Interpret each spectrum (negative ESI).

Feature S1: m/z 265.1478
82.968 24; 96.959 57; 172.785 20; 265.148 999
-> Ion formula probably C12H25O4S-. Retention 22.4 min. Collision energy 25.

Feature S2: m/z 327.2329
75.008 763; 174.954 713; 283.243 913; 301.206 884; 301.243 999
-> Ion formula probably C22H31O2-. This scan alone may not settle the call. Much of the strong signal is not assigned to this ion. Retention 22.4 min. Collision energy 25.

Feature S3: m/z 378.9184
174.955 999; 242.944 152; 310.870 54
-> Likely inorganic or metal-containing ion. Retention 22.4 min. Collision energy 25.

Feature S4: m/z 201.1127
83.049 59; 97.028 75; 99.925 72; 106.942 51; 139.076 67 "C8H11O2- loss of C2H6O2"; 139.112 281 "C9H15O- loss of CH2O3"; 157.086 95 "C8H13O3- loss of C2H4O"; 158.891 61; 183.102 119 "C10H15O3- loss of H2O"; 184.104 55; 201.112 999 "C10H17O4- (precursor)"
-> Ion formula probably C10H17O4-. This scan alone may not settle the call. The spectrum may be mixed. Retention 22.4 min. Collision energy 25.

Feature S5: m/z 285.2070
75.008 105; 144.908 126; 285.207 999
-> Ion formula probably C16H29O4-. This scan alone may not settle the call. Retention 22.3 min. Collision energy 25.

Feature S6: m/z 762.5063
112.984 433; 130.087 512 "C6H12NO2-"; 188.181 483; 228.797 796; 255.233 999 "C16H31O2-"; 283.244 846 "C21H31-"; 327.233 998 "C22H31O2-"; 423.405 522; 762.507 717 "C43H73NO8P- (precursor)"
-> Probably PE 38:6, C43H74NO8P, as [M-H]-. This scan alone may not settle the call. Retention 22.4 min. Collision energy 25.

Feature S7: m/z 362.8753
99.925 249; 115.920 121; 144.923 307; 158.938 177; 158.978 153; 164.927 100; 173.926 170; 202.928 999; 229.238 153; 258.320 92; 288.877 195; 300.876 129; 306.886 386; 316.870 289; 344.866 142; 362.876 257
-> Likely inorganic or metal-containing ion. Retention 22.4 min. Collision energy 25.

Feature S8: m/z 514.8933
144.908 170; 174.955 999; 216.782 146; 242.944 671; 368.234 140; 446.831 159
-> Likely inorganic or metal-containing ion. Retention 22.3 min. Collision energy 25.

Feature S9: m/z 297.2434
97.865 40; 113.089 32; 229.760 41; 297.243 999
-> Ion formula probably C18H33O3-. Retention 22.3 min. Collision energy 25.

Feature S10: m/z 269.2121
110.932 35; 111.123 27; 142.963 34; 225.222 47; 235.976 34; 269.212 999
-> Ion formula probably C16H29O3-. Retention 22.3 min. Collision energy 25.

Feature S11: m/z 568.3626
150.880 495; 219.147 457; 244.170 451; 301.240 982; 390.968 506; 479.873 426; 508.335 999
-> Ion C27H55NO9P-, likely [M+CH3COO]- of C25H52NO7P; structure open. Much of the strong signal is not assigned to this ion. Retention 22.4 min. Collision energy 25.

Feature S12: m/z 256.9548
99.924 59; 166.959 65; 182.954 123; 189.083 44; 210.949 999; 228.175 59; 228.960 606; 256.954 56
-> Likely inorganic or metal-containing ion. Retention 22.4 min. Collision energy 25.

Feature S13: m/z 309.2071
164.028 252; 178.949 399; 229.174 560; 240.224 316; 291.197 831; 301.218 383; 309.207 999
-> Ion formula probably C18H29O4-. Retention 22.4 min. Collision energy 25.

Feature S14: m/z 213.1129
89.072 103; 118.923 421; 151.112 286 "C10H15O- loss of CH2O3"; 169.087 214 "C9H13O3- loss of C2H4O"; 169.123 405 "C10H17O2- loss of CO2"; 195.102 209 "C11H15O3- loss of H2O"; 197.992 285; 213.113 999 "C11H17O4- (precursor)"
-> Ion formula probably C11H17O4-. The spectrum may be mixed. Retention 22.3 min. Collision energy 25.

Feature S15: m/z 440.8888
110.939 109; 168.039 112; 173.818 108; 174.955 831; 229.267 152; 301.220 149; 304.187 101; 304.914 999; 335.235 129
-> Likely inorganic or metal-containing ion. This scan alone may not settle the call. Retention 22.4 min. Collision energy 25.

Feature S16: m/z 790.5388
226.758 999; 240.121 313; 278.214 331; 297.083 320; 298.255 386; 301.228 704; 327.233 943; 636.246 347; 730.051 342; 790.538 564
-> Ion formula probably C45H77NO8P-. This scan alone may not settle the call. Retention 22.4 min. Collision energy 25.

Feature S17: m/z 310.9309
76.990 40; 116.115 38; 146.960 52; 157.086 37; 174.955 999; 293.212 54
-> Likely inorganic or metal-containing ion. The spectrum may be mixed. Retention 22.4 min. Collision energy 25.

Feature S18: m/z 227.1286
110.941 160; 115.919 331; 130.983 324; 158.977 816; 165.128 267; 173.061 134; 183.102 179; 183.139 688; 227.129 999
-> Ion formula C12H19O4-; adduct and structure open. The spectrum may be mixed. Retention 22.3 min. Collision energy 25.

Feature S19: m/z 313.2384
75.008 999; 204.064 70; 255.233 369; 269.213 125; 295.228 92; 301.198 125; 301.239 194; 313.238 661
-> Ion C18H33O4-, likely [M-H]- of C18H34O4; structure open. Retention 22.4 min. Collision energy 25.

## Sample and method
Mass spectrometer: Thermo Q Exactive Plus Orbitrap
Sample metadata: method: negative mode, reversed phase C18; run type: pooled QC; material: Liver; chromatography: Reversed phase; ACQUITY UPLC CSH C18 (100 x 2.1mm,1.7um)
Data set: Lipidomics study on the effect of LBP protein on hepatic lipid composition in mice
